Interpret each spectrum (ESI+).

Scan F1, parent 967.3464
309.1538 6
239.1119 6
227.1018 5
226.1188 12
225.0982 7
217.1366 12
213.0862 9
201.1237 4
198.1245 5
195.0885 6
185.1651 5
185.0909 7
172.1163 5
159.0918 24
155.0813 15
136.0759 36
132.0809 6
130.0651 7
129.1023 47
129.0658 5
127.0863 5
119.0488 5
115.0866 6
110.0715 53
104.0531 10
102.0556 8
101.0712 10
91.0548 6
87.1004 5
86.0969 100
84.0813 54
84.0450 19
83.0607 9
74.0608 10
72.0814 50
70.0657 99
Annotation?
By mass alone: 159.0918 C10H11N2+, 155.0813 C7H11N2O2+, 136.0759 C8H10NO+, 132.0809 C9H10N+, 130.0651 C9H8N+, 129.1023 C6H13N2O+, 129.0658 C5H9N2O2+, 119.0488 C8H7O+, 115.0866 C5H11N2O+, 110.0715 C5H8N3+, 101.0712 C4H9N2O+, 91.0548 C7H7+, 86.0969 C5H12N+, 84.0813 C5H10N+, 83.0607 C4H7N2+. Often a marker: 159.0918 (tryptophan immonium), 136.0759 (tyrosine immonium), 110.0715 (histidine immonium); isomers are possible. No confident formula. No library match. It comes off at 373 s.

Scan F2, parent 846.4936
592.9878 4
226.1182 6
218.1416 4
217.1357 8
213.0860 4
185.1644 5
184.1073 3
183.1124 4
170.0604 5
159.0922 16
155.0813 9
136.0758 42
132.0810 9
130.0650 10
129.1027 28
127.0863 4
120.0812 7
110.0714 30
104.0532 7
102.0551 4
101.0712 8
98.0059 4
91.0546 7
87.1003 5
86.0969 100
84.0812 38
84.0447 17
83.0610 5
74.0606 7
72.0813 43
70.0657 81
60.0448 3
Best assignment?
By mass alone: 159.0922 C10H11N2+, 155.0813 C7H11N2O2+, 136.0758 C8H10NO+, 132.0810 C9H10N+, 130.0650 C9H8N+, 129.1027 C6H13N2O+, 120.0812 C8H10N+, 110.0714 C5H8N3+, 101.0712 C4H9N2O+, 91.0546 C7H7+, 86.0969 C5H12N+, 84.0812 C5H10N+, 84.0447 C4H6NO+, 74.0606 C3H8NO+, 72.0813 C4H10N+. Often a marker: 159.0922 (tryptophan immonium), 136.0758 (tyrosine immonium), 110.0714 (histidine immonium); isomers are possible. No confident formula. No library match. It comes off at 409 s.

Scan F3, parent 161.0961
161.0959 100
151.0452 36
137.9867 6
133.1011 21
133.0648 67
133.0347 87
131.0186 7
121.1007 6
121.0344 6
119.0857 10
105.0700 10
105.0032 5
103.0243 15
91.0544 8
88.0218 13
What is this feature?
Composition C11H13O+; not identified further. It comes off at 534 s.

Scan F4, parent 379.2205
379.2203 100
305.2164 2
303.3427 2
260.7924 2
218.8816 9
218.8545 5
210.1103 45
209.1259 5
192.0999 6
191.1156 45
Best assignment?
C18H32N2NaO5+; most likely C18H32N2O5 as [M+Na]+. No structure assigned. Confidence 0.90. It comes off at 379 s.
Peak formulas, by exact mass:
191.1156: C9H16N2NaO+
192.0999: C9H15NNaO2+
209.1259: C9H18N2NaO2+
210.1103: C9H17NNaO3+
379.2203: precursor

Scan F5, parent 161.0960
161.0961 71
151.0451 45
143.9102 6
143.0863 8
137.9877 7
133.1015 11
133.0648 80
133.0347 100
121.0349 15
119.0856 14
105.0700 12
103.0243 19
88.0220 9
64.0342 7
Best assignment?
Composition C11H13O+; not identified further. It comes off at 492 s.

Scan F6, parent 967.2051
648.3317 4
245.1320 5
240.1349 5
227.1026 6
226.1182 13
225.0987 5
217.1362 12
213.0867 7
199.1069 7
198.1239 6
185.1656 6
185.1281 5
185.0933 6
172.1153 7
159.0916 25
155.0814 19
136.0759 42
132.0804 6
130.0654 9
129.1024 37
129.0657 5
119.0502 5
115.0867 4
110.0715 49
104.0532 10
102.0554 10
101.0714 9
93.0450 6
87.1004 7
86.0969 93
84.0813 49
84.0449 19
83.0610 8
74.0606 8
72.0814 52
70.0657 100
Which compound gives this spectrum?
By mass alone: 159.0916 C10H11N2+, 155.0814 C7H11N2O2+, 136.0759 C8H10NO+, 130.0654 C9H8N+, 129.1024 C6H13N2O+, 129.0657 C5H9N2O2+, 110.0715 C5H8N3+, 102.0554 C4H8NO2+, 101.0714 C4H9N2O+, 93.0450 C5H5N2+, 86.0969 C5H12N+, 84.0813 C5H10N+, 84.0449 C4H6NO+, 74.0606 C3H8NO+. Often a marker: 159.0916 (tryptophan immonium), 136.0759 (tyrosine immonium), 110.0715 (histidine immonium); isomers are possible. No confident formula. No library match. It comes off at 445 s.

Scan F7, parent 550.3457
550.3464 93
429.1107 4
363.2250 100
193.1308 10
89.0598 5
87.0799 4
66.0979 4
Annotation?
Tentative composition C27H49N3NaO7+. Confidence 0.67. It comes off at 402 s.
Peak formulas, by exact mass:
87.0799: C5H11O+
193.1308: C9H18N2NaO+
363.2250: C18H32N2NaO4+
550.3464: precursor

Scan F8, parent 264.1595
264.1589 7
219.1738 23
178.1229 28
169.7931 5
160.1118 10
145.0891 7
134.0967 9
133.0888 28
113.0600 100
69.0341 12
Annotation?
C15H22NO3+; most likely C15H21NO3 as [M+H]+. No structure assigned. Confidence 0.79. It comes off at 421 s.
Chance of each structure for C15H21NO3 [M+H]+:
0.14 C=C(C)C(=O)OCCN(CCO)c1ccc(C)cc1
0.04 C=C(C)C(=O)OCCN(CCO)c1cccc(C)c1 (in silico)
0.82 not listed
Peak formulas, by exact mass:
69.0341: C4H5O+
113.0600: C6H9O2+
134.0967: C9H12N+
160.1118: C11H14N+
178.1229: C11H16NO+ loss of C4H6O2
264.1589: precursor

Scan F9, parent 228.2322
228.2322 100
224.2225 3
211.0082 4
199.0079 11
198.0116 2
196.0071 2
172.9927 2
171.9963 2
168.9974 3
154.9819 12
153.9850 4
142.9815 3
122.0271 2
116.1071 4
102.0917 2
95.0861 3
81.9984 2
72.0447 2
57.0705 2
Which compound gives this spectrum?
Tentative composition C14H30NO+. This spectrum alone may not be enough to confirm it. It comes off at 519 s.

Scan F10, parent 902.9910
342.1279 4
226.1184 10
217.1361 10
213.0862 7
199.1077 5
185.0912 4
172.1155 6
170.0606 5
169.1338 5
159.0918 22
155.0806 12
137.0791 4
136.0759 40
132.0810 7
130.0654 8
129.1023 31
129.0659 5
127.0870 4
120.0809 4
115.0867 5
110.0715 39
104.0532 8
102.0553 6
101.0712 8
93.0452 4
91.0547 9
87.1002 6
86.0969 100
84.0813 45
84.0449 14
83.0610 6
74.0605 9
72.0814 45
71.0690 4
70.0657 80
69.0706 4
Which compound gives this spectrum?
By mass alone: 159.0918 C10H11N2+, 136.0759 C8H10NO+, 132.0810 C9H10N+, 130.0654 C9H8N+, 129.1023 C6H13N2O+, 110.0715 C5H8N3+, 102.0553 C4H8NO2+, 101.0712 C4H9N2O+, 91.0547 C7H7+, 86.0969 C5H12N+, 84.0813 C5H10N+, 84.0449 C4H6NO+, 74.0605 C3H8NO+, 70.0657 C4H8N+. Often a marker: 159.0918 (tryptophan immonium), 136.0759 (tyrosine immonium), 110.0715 (histidine immonium); isomers are possible. No confident formula. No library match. It comes off at 514 s.

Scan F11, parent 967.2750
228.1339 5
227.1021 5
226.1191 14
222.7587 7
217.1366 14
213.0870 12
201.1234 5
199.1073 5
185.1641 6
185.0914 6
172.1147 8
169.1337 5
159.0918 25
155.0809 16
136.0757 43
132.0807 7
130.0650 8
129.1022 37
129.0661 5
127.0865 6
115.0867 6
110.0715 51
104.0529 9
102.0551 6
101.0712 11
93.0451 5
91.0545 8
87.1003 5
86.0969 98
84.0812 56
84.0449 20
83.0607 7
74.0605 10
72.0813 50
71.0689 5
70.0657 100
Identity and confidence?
By mass alone: 159.0918 C10H11N2+, 136.0757 C8H10NO+, 132.0807 C9H10N+, 130.0650 C9H8N+, 129.1022 C6H13N2O+, 129.0661 C5H9N2O2+, 127.0865 C6H11N2O+, 115.0867 C5H11N2O+, 110.0715 C5H8N3+, 102.0551 C4H8NO2+, 101.0712 C4H9N2O+, 93.0451 C5H5N2+, 91.0545 C7H7+, 86.0969 C5H12N+, 84.0812 C5H10N+, 84.0449 C4H6NO+, 83.0607 C4H7N2+, 74.0605 C3H8NO+, 72.0813 C4H10N+, 70.0657 C4H8N+. Often a marker: 159.0918 (tryptophan immonium), 136.0757 (tyrosine immonium), 110.0715 (histidine immonium); isomers are possible. No confident formula. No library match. It comes off at 490 s.

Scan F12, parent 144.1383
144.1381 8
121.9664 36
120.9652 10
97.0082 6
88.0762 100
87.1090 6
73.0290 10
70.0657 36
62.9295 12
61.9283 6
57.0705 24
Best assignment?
Tentative composition C8H18NO+. This spectrum alone may not be enough to confirm it. Confidence 0.84. It comes off at 505 s.
Peak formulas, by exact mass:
57.0705: C4H9+ loss of C4H9NO
70.0657: C4H8N+ loss of C4H10O
88.0762: C4H10NO+ loss of C4H8
144.1381: precursor

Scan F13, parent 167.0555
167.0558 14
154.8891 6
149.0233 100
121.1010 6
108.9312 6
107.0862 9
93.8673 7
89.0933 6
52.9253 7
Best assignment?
No confident formula. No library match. It comes off at 512 s.

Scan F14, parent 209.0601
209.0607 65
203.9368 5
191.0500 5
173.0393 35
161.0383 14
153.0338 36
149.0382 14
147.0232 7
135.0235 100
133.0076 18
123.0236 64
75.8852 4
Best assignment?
Neutral losses: 2 H2O to 173.0393, C2H4O2 to 149.0382. No confident formula. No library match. It comes off at 454 s.

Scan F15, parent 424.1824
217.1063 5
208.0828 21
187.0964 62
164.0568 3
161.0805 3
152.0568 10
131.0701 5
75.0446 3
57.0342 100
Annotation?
C18H26N5O7+; most likely C18H25N5O7 as [M+H]+. No structure assigned. Confidence 0.72. It comes off at 357 s.
Chance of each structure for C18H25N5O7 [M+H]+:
0.48 CCC(=O)Nc1nc2c(ncn2COC(COC(=O)CC)COC(=O)CC)c(=O)[nH]1
0.52 not listed
Peak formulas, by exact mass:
57.0342: C3H5O+
131.0701: C6H11O3+
152.0568: C5H6N5O+
187.0964: C9H15O4+

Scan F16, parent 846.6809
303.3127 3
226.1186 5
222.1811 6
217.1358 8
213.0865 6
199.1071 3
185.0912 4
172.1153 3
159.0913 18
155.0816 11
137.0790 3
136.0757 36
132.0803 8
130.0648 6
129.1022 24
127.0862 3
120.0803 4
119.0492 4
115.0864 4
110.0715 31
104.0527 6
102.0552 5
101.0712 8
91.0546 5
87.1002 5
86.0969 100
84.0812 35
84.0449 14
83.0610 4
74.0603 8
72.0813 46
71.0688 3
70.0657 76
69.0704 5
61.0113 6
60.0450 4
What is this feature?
By mass alone: 155.0816 C7H11N2O2+, 136.0757 C8H10NO+, 130.0648 C9H8N+, 129.1022 C6H13N2O+, 110.0715 C5H8N3+, 102.0552 C4H8NO2+, 101.0712 C4H9N2O+, 86.0969 C5H12N+, 84.0812 C5H10N+, 84.0449 C4H6NO+, 74.0603 C3H8NO+, 72.0813 C4H10N+, 69.0704 C5H9+. Often a marker: 136.0757 (tyrosine immonium), 110.0715 (histidine immonium), 86.0969 (leucine or isoleucine immonium); isomers are possible. No confident formula. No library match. It comes off at 564 s.

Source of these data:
Source: Synechococcus elongatus
MS platform: Q Exactive HF
Preparation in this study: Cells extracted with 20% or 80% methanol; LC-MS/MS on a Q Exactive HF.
Sample metadata: strain: PCC 7942; genotype: wild type; extract: 20% methanol
Data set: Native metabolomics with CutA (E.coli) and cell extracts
Keywords: Native metabolomics, CutA
